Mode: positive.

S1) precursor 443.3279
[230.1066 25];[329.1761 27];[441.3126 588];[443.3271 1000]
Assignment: Ion formula probably C27H43N2O3+. Elutes at 359 s.

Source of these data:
Mass spectrometer: maXis
Run type: blank
Method: C18 reverse phase, ESI positive, maXis
Title: Sarcophyton coral samples from Palau
Repository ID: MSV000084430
